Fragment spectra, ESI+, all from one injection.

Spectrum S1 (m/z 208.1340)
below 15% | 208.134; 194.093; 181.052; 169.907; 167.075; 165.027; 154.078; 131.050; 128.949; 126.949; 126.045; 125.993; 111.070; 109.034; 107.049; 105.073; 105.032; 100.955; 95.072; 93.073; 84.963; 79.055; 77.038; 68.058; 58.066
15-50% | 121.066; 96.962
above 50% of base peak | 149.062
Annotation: Ion formula C12H18NO2+; adduct and structure open. Some main peaks are unassigned, so the spectrum may be mixed.

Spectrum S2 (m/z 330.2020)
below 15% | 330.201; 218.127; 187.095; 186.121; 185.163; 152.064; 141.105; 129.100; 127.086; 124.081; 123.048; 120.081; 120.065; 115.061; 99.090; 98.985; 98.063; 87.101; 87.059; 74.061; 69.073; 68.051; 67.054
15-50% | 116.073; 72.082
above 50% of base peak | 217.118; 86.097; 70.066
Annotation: Best ion formula, uncertain: C15H28N3O5+. Estimated probability 0.78.
Ranked candidates for C15H27N3O5 [M+H]+: 0.07 Ile-Pro-Thr, CCC(C)C(N)C(=O)N1CCCC1C(=O)NC(C(=O)O)C(C)O; 0.03 Leu-Pro-Thr, CC(C)CC(N)C(=O)N1CCCC1C(=O)NC(C(=O)O)C(C)O; 0.90 other
Peak formulas, by exact mass: 67.054 C5H7+; 68.051 C4H6N+; 70.066 C4H8N+; 72.082 C4H10N+; 74.061 C3H8NO+; 86.097 C5H12N+; 120.081 C8H10N+; 217.118 C9H17N2O4+; 330.201 precursor

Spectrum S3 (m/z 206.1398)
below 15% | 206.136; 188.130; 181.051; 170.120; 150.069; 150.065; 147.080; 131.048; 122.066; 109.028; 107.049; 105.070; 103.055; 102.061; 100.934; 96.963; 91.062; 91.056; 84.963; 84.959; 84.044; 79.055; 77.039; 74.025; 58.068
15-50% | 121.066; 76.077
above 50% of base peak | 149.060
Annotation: Best ion formula, uncertain: C9H20NO4+. The call may need more than this one scan. Some main peaks are unassigned, so the spectrum may be mixed.

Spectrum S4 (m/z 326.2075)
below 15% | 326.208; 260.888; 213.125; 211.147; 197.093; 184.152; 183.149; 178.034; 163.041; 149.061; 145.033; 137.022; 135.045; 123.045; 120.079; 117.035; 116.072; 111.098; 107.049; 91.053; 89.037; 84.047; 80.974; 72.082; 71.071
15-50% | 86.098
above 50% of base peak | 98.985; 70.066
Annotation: Best ion formula, uncertain: C16H28N3O4+. Some main peaks are unassigned, so the spectrum may be mixed.

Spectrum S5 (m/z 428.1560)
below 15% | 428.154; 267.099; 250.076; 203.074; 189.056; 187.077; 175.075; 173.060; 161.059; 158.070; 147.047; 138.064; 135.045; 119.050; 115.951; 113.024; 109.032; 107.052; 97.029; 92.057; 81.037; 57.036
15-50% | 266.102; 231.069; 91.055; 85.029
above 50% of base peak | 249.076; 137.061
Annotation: Best ion formula, uncertain: C19H26NO10+. Estimated probability 0.79.
Peak formulas, by exact mass: 85.029 C4H5O2+; 91.055 C7H7+; 97.029 C5H5O2+; 113.024 C5H5O3+; 119.050 C8H7O+; 135.045 C8H7O2+; 137.061 C8H9O2+; 173.060 C11H9O2+; 175.075 C11H11O2+; 187.077 C12H11O2+; 189.056 C11H9O3+; 231.069 C16H9NO+•; 249.076 C13H13O5+; 428.154 precursor

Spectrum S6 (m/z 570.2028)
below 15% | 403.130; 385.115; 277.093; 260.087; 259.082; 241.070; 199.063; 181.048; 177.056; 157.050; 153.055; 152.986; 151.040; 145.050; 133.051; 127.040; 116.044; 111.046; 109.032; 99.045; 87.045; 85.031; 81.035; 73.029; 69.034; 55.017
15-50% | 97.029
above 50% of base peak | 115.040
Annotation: Likely formula C22H32O16 ([M+NH4]+, ion C22H36NO16+). Estimated probability 0.85.
Ranked candidates for C22H32O16 [M+NH4]+: 0.24 O=C1CCC(=O)OCC2OC(OCC(=O)CCC(=O)OCC3OC(OC1)C(O)C(O)C3O)C(O)C(O)C2O; 0.76 other
Peak formulas, by exact mass: 69.034 C4H5O+; 97.029 C5H5O2+; 115.040 C5H7O3+; 127.040 C6H7O3+; 133.051 C5H9O4+; 151.040 C8H7O3+; 259.082 C11H15O7+; 277.093 C11H17O8+

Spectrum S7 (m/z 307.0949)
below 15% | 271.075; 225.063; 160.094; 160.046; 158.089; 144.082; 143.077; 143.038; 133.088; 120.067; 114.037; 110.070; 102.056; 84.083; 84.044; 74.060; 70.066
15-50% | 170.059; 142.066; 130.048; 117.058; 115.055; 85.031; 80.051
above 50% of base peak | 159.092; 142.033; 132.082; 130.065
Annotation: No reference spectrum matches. No confident formula. Precursor loses 2 H2O to 271.075. Fragments with one fitting formula: 144.082 C10H10N+, 142.066 C10H8N+, 132.082 C9H10N+, 115.055 C9H7+, 102.056 C4H8NO2+, 74.060 C3H8NO+, 70.066 C4H8N+.

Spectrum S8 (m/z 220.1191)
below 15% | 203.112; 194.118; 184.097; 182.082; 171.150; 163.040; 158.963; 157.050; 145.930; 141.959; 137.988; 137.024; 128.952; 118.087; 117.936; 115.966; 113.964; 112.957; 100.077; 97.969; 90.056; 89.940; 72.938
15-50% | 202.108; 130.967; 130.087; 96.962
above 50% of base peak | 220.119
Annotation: Ion formula C9H18NO5+; adduct and structure open. This scan alone may not settle the call.
